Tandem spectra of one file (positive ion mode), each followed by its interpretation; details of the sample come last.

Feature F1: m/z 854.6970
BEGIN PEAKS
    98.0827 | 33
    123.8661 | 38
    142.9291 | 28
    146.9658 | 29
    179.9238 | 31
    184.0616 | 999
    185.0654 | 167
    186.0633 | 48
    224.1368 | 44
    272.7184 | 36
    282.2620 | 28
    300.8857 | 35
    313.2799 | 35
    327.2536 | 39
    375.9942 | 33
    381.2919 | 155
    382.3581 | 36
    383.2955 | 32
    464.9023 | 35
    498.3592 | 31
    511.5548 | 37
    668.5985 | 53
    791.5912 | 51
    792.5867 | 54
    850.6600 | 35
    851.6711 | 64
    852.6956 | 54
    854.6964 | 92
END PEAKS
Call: Ion formula probably C50H97NO7P+. This scan alone may not settle the call. Retention time: 9.1 min.

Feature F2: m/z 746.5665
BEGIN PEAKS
    80.8762 | 46
    80.9262 | 45
    95.0640 | 51
    111.1023 | 45
    121.0828 | 43
    125.0038 | 43
    128.1352 | 49
    147.1189 | 49
    184.0614 | 999
    185.0669 | 57
    186.0644 | 50
    196.8495 | 47
    258.1736 | 44
    260.9447 | 71
    265.2434 | 52
    269.2160 | 44
    339.2852 | 44
    361.2724 | 98 <C23H37O3+>
    385.2296 | 176
    385.2775 | 75
    386.2337 | 108 <C23H32NO4+>
    387.2326 | 60
    446.3557 | 44
    583.5230 | 44 <C36H72O3P+>
    603.5302 | 157
    604.5443 | 129 <C35H75NO4P+>
    605.5469 | 46
    703.4686 | 53
END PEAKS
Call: Ion formula probably C41H81NO8P+. Likely class: Glycerophospholipids. Retention time: 9.2 min.

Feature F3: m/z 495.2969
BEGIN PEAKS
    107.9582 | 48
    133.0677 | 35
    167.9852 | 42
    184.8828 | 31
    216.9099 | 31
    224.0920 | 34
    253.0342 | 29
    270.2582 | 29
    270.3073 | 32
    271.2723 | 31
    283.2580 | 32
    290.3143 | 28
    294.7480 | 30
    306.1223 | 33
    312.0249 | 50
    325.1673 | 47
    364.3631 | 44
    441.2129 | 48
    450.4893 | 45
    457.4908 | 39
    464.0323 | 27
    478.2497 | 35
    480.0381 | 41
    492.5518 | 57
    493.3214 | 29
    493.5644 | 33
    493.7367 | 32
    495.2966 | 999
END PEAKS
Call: Ion formula probably C29H45NaO3P+. Another ion of the same compound would help confirm this. Retention time: 9.7 min.

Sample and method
Source: Homo sapiens
MS platform: maXis
Study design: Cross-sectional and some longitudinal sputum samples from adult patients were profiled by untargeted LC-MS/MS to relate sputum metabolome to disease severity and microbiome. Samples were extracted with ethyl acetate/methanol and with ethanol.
Material: sputum
Method: C18 reversed-phase, positive ESI, maXis qTOF
Dataset: Cross Sectional CF Sputum Samples
Tags: cystic fibrosis, sputum
